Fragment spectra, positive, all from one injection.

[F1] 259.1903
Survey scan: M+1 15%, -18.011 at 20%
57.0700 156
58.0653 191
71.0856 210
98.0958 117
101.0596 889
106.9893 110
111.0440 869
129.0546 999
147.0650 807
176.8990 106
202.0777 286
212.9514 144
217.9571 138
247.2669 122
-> [M+H]+ of C14H26O4; probably Mono(2-ethylhexyl) adipate, CCCCC(CC)COC(=O)CCCCC(=O)O or a near isomer. Retention time: 1004 s. Collision energy 25.
Fragment ions: 147.0650: C6H11O4+ | 129.0546: C6H9O3+ | 111.0440: C6H7O2+ | 101.0596: C5H9O2+ | 71.0856: C5H11+ | 57.0700: C4H9+
Ranked candidates for C14H26O4 [M+H]+: 0.20 Mono(2-ethylhexyl) adipate, CCCCC(CC)COC(=O)CCCCC(=O)O | 0.04 Diisobutyl adipate, CC(C)COC(=O)CCCCC(=O)OCC(C)C | 0.76 other

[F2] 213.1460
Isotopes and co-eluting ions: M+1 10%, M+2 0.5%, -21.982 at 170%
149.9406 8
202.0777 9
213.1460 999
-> The ion is C10H22NaO3+. This ion alone may not settle the call. Retention time: 999 s. Collision energy 25.

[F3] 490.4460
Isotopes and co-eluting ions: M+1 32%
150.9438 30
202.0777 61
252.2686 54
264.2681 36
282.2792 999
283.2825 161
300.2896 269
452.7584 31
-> Ranked ion formulas (unconfirmed): C28H60NO5+ 0.22. Retention time: 998 s. Collision energy 25.

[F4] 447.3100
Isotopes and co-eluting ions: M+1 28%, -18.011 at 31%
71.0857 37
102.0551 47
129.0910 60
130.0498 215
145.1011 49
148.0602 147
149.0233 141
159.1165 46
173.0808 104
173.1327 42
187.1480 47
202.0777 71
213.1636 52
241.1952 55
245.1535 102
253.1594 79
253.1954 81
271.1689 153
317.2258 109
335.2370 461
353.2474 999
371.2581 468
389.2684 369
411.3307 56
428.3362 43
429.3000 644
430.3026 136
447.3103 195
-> Tentatively CC(CCC(=O)OCCCO)C1CCC2C3C(O)CC4CC(O)CCC4(C)C3CC(=O)C12C or a related isomer (C27H44O6, [M+H-H2O]+). Retention time: 1005 s. Collision energy 25.
Fragment ions: 447.3103: C27H43O5+ precursor | 429.3000: C27H41O4+ (H2O lost) | 389.2684: C24H37O4+ (C3H6O lost) | 371.2581: C24H35O3+ (C3H8O2 lost) | 353.2474: C24H33O2+ (C3H10O3 lost) | 335.2370: C24H31O+ | 317.2258: C24H29+ | 271.1689: C18H23O2+ | 253.1954: C19H25+ | 245.1535: C16H21O2+ | 241.1952: C18H25+ | 213.1636: C16H21+ | 187.1480: C14H19+ | 173.1327: C13H17+ | 173.0808: C8H13O4+ | 159.1165: C12H15+ | 149.0233: C8H5O3+ | 145.1011: C11H13+ | 129.0910: C7H13O2+
Ranked candidates: 0.26 CC(CCC(=O)OCCCO)C1CCC2C3C(O)CC4CC(O)CCC4(C)C3CC(=O)C12C as [M+H-H2O]+ | 0.05 CC(CCC(=O)OCC(O)CO)C1CCC2C3C(O)CC4CC(O)CCC4(C)C3CC(O)C12C as [M+H-2H2O]+ (in silico) | 0.69 other

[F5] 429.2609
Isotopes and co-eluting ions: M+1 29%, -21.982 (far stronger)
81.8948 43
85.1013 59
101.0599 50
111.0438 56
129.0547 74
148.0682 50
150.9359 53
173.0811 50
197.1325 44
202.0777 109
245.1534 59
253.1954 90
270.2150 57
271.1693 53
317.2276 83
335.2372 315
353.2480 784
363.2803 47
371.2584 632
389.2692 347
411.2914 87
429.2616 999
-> Tentatively 7-Ketodeoxycholic acid, CC(CCC(=O)O)C1CCC2C3C(=O)CC4CC(O)CCC4(C)C3CC(O)C12C (C24H38O5, [M+Na]+). Retention time: 1008 s. Collision energy 25.
Fragment ions: 429.2616: C24H38NaO5+ precursor | 389.2692: C24H37O4+ (HNaO lost) | 371.2584: C24H35O3+ (H3NaO2 lost) | 353.2480: C24H33O2+ (H5NaO3 lost) | 335.2372: C24H31O+ (H7NaO4 lost) | 271.1693: C18H23O2+ | 253.1954: C19H25+ | 245.1534: C16H21O2+ | 197.1325: C15H17+ | 173.0811: C8H13O4+ | 129.0547: C6H9O3+ | 111.0438: C6H7O2+ | 101.0599: C5H9O2+ | 85.1013: C6H13+
Ranked candidates for C24H38O5 [M+Na]+: 0.55 7-Ketodeoxycholic acid, CC(CCC(=O)O)C1CCC2C3C(=O)CC4CC(O)CCC4(C)C3CC(O)C12C | 0.45 other

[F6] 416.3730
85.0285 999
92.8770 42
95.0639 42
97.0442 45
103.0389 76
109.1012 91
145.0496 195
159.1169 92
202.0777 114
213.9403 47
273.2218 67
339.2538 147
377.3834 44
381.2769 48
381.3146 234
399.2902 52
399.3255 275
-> Tentative composition C24H50NO4+. A better scan would help confirm this. The spectrum may be mixed. Retention time: 1014 s. Collision energy 25.
Fragment ions: 159.1169: C12H15+ | 145.0496: C6H9O4+ | 109.1012: C8H13+ | 103.0389: C4H7O3+ | 85.0285: C4H5O2+
Ranked candidates for C24H46O4 [M+NH4]+: 0.20 Dilauroyl peroxide, CCCCCCCCCCCC(=O)OOC(=O)CCCCCCCCCCC | 0.80 other

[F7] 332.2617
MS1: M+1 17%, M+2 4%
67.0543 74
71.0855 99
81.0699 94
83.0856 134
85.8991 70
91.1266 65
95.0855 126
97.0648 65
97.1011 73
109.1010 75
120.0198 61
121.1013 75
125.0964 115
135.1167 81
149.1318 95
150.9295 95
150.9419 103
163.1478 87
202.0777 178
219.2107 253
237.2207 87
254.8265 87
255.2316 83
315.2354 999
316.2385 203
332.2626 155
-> Tentative composition C18H38NO2S+. Retention time: 1014 s. Collision energy 25.
Fragment ions: 332.2626: C18H38NO2S+ precursor | 315.2354: C18H35O2S+ (NH3 lost) | 255.2316: C16H31O2+ (C2H7NS lost) | 237.2207: C16H29O+ (C2H9NOS lost) | 219.2107: C16H27+ | 163.1478: C12H19+ | 149.1318: C11H17+ | 135.1167: C10H15+ | 125.0964: C8H13O+ | 121.1013: C9H13+ | 109.1010: C8H13+ | 97.1011: C7H13+ | 97.0648: C6H9O+ | 95.0855: C7H11+ | 83.0856: C6H11+ | 81.0699: C6H9+ | 71.0855: C5H11+ | 67.0543: C5H7+

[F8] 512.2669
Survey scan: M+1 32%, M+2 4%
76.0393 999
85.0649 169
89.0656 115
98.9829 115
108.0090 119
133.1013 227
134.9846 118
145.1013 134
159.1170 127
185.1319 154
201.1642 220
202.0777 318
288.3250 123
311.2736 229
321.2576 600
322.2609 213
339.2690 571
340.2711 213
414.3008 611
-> Tentatively CC(CCC(=O)NCC(=O)O)C1CCC2C3CC=C4CC(OS(=O)(=O)O)CCC4(C)C3CCC12C or a related isomer (C26H41NO7S, [M+H]+). Likely class: Steroids and steroid derivatives. Retention time: 1002 s. Collision energy 25.
Fragment ions: 414.3008: C26H40NO3+ (H2O4S lost) | 339.2690: C24H35O+ | 321.2576: C24H33+ | 311.2736: C23H35+ | 201.1642: C15H21+ | 185.1319: C14H17+ | 159.1170: C12H15+ | 145.1013: C11H13+ | 133.1013: C10H13+ | 85.0649: C5H9O+ | 76.0393: C2H6NO2+
Ranked candidates: 0.40 CC(CCC(=O)NCC(=O)O)C1CCC2C3CC=C4CC(OS(=O)(=O)O)CCC4(C)C3CCC12C as [M+H]+ | 0.07 CC(CCC(=O)NCC(=O)O)C1CCC2C3C(O)CC4CC(OS(=O)(=O)O)CCC4(C)C3CCC12C as [M+H-H2O]+ | 0.53 other

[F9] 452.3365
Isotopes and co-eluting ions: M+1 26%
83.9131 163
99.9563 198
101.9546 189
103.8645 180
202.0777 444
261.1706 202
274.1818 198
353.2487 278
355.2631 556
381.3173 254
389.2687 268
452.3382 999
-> Tentative composition C26H46NO5+. Retention time: 1009 s. Collision energy 25.

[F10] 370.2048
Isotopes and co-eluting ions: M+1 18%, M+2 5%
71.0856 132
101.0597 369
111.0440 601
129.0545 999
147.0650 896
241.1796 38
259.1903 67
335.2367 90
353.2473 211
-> Reads as magnesium adduct ion (MgC15H33NO6Na+). Retention time: 1008 s. Collision energy 25.

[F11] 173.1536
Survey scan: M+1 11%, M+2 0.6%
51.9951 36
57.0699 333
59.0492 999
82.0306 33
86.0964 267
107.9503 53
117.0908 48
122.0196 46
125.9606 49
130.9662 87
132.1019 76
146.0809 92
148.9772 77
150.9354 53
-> Fragments with one fitting formula: 59.0492 C3H7O+, 57.0699 C4H9+. Retention time: 999 s. Collision energy 25.

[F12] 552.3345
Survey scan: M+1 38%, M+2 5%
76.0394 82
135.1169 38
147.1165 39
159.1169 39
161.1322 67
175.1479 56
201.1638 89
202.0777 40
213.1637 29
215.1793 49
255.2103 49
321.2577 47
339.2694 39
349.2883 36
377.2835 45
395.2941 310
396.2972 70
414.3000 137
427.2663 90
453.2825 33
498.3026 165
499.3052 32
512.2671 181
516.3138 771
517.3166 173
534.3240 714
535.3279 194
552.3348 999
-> Precursor loses H2O to 534.3240, 2 H2O to 516.3138, 3 H2O to 498.3026. Fragments with one fitting formula: 161.1322 C12H17+, 159.1169 C12H15+, 147.1165 C11H15+, 76.0394 C2H6NO2+. Retention time: 1000 s. Collision energy 25.

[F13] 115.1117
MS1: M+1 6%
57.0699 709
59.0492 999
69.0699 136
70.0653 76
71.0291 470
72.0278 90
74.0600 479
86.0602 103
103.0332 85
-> C7H15O+; most likely C7H14O as [M+H]+. No structure assigned. Retention time: 999 s. Collision energy 25.
Fragment ions: 69.0699: C5H9+ (C2H6O lost) | 59.0492: C3H7O+ (C4H8 lost) | 57.0699: C4H9+ (C3H6O lost)

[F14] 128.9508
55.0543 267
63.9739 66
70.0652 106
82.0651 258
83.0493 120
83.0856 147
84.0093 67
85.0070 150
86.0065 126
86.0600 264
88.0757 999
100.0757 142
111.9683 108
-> No annotation. The spectrum may be mixed. Retention time: 1004 s. Collision energy 25.

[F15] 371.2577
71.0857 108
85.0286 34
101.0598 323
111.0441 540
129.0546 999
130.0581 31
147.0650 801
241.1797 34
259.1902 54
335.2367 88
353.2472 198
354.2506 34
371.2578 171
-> C24H35O3+; most likely C24H36O4 as [M+H-H2O]+. No structure assigned. This ion alone may not settle the call. The spectrum may be mixed. Retention time: 1006 s. Collision energy 25.
Fragment ions: 371.2578: C24H35O3+ precursor | 353.2472: C24H33O2+ (H2O lost) | 335.2367: C24H31O+ (2 H2O lost) | 129.0546: C6H9O3+ | 111.0441: C6H7O2+ | 101.0598: C5H9O2+ | 71.0857: C5H11+

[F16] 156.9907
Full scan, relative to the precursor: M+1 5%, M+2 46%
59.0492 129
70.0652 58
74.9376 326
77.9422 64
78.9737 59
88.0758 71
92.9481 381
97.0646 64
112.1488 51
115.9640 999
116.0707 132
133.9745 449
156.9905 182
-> Likely inorganic or metal-containing ion. Retention time: 1002 s. Collision energy 25.

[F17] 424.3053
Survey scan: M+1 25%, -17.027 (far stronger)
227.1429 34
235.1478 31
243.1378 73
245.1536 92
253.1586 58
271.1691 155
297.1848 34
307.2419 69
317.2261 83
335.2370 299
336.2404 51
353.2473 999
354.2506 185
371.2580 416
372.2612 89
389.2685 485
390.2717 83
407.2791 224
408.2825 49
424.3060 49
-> Tentatively 7-Ketodeoxycholic acid, CC(CCC(=O)O)C1CCC2C3C(=O)CC4CC(O)CCC4(C)C3CC(O)C12C (C24H38O5, [M+NH4]+). Retention time: 1007 s. Collision energy 25.
Fragment ions: 424.3060: C24H42NO5+ precursor | 407.2791: C24H39O5+ (NH3 lost) | 389.2685: C24H37O4+ (H2O + NH3 lost) | 371.2580: C24H35O3+ (2 H2O + NH3 lost) | 353.2473: C24H33O2+ (H9NO3 lost) | 335.2370: C24H31O+ (H11NO4 lost) | 307.2419: C23H31+
Ranked candidates for C24H38O5 [M+NH4]+: 0.64 7-Ketodeoxycholic acid, CC(CCC(=O)O)C1CCC2C3C(=O)CC4CC(O)CCC4(C)C3CC(O)C12C | 0.36 other

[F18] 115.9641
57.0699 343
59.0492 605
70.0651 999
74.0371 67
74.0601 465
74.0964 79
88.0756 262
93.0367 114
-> Not annotated. Retention time: 1000 s. Collision energy 25.

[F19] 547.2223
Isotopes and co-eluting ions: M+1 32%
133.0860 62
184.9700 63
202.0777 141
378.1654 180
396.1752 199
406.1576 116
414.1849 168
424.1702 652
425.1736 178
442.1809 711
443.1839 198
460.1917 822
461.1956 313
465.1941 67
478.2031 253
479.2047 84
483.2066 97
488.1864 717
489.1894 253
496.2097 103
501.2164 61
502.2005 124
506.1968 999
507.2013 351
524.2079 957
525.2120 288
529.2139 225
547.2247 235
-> Precursor loses CH3NO to 502.2005. Fragments with one fitting formula: 133.0860 C6H13O3+. Retention time: 1009 s. Collision energy 25.

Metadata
Organism or sample type: Homo sapiens
Acquired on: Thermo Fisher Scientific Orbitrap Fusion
Material: infant stool
Extract: methanol
Clinical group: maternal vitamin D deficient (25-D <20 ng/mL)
This injection: vitamin d status: Low; sample source: Infant Stool MS Ionization; chromatography: Reversed phase; Phenomenex Luna C18 (100 mm x 1 mm, 3-micron, 100 angstrom Pore)
Data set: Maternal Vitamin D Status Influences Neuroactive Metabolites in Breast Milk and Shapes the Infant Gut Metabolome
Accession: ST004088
